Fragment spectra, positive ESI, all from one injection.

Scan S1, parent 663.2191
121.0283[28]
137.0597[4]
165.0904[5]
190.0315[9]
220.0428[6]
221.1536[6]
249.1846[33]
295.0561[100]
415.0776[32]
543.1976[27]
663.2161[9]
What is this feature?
Tentative formulas, best first: C35H39N2O7S2+ (score 0.23, explains 100%). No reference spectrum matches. tR 5.6 min.

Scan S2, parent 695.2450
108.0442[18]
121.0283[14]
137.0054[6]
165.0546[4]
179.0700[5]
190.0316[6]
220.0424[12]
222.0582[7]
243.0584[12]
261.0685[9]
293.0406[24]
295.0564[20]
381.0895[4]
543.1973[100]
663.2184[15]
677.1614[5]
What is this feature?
Neutral losses: CH4O to 663.2184. Low-mass fragments fit 108.0442 C6H6NO+. Tentative formulas, best first: C27H43N4O15S+ (score 0.15, explains 94%). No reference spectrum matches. tR 5.5 min.

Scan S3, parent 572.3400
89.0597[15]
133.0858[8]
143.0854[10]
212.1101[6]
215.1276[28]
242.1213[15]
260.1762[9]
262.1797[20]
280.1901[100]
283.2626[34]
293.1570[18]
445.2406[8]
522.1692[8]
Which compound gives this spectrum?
Tentative formulas, best first: C33H50NO5S+ (score 0.79, explains 91%). Top candidate: [M+H]+ of C33H49NO5S. If C33H50NO5S+: fragment formulas: 445.2406 C26H37O4S+, 293.1570 C17H25O2S+, 283.2626 C18H35O2+, 280.1901 C16H26NO3+, 262.1797 C16H24NO2+, 242.1213 C12H20NO2S+, 215.1276 C11H19O4+, 212.1101 C11H18NOS+, 143.0854 C11H11+. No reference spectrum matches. tR 5.5 min.

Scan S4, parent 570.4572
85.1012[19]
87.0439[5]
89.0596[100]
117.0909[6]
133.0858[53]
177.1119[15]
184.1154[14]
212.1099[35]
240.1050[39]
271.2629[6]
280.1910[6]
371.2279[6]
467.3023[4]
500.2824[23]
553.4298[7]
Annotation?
Best ion formula, uncertain: C29H64NO9+. Estimated probability 0.81. tR 5.6 min.
Peak assignments: 85.1012: C6H13+; 87.0439: C4H7O2+; 89.0596: C4H9O2+; 117.0909: C6H13O2+; 133.0858: C6H13O3+; 177.1119: C8H17O4+; 271.2629: C17H35O2+; 280.1910: C16H26NO3+; 371.2279: C16H35O9+ loss of C13H29N; 553.4298: C29H61O9+ loss of NH3

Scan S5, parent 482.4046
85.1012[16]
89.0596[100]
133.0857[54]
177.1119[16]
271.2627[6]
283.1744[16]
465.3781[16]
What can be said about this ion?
C25H56NO7+; most likely C25H52O7 as [M+NH4]+. No structure assigned. Class: Organooxygen compounds. Estimated probability 0.86. tR 5.6 min.
Chance of each structure for C25H52O7 [M+NH4]+: CCCCCCCCCCCCCOCCOCCOCCOCCOCCOCCO: 27%; CCCCCCCCCCCC(C)OCCOCCOCCOCCOCCOCCO (in silico): 8%; not listed: 65%
Peak assignments: 85.1012: C6H13+; 283.1744: C12H27O7+ loss of C13H29N; 465.3781: C25H53O7+ loss of NH3

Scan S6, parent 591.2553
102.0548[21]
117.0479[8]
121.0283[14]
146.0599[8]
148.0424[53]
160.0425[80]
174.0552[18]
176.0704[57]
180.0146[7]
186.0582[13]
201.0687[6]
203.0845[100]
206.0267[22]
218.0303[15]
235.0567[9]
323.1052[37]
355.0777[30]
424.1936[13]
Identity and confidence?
Low-mass fragments fit 102.0548 C4H8NO2+. Tentative formulas, best first: C30H43N2O6S2+ (score 0.30, explains 100%). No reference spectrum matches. tR 5.5 min.

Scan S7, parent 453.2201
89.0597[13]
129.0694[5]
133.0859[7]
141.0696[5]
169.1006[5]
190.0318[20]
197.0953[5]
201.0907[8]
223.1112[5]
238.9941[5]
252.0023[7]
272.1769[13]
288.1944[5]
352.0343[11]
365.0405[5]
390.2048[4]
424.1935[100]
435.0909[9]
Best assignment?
Low-mass fragments fit 169.1006 C13H13+, 133.0859 C6H13O3+, 89.0597 C4H9O2+. Tentative formulas, best first: C26H33N2O3S+ (score 0.33, explains 78%). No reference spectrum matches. tR 5.5 min.

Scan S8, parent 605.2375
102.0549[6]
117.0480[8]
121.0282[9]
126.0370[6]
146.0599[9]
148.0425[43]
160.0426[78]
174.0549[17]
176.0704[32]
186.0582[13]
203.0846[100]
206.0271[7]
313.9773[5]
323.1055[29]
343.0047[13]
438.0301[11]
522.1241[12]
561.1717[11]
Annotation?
Tentative formulas, best first: C26H41N2O12S+ (score 0.52, explains 88%). If C26H41N2O12S+: fragment formulas: 343.0047 C11H7N2O11+, 206.0271 C10H8NO2S+, 186.0582 C8H12NO2S+, 176.0704 C10H10NO2+, 174.0549 C10H8NO2+, 160.0426 C6H10NO2S+, 148.0425 C5H10NO2S+, 146.0599 C9H8NO+, 126.0370 C6H8NS+, 121.0282 C7H5O2+, 117.0480 C4H9N2S+, 102.0549 C4H8NO2+. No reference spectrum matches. tR 5.6 min.

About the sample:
Organism or sample type: Pseudomonas
MS platform: Q Exactive
Study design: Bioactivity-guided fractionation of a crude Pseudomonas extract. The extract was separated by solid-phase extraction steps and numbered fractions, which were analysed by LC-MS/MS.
Fraction: 16
Data set: Fractions Pseudomonas
Tags: Bioactivity guided fractionation
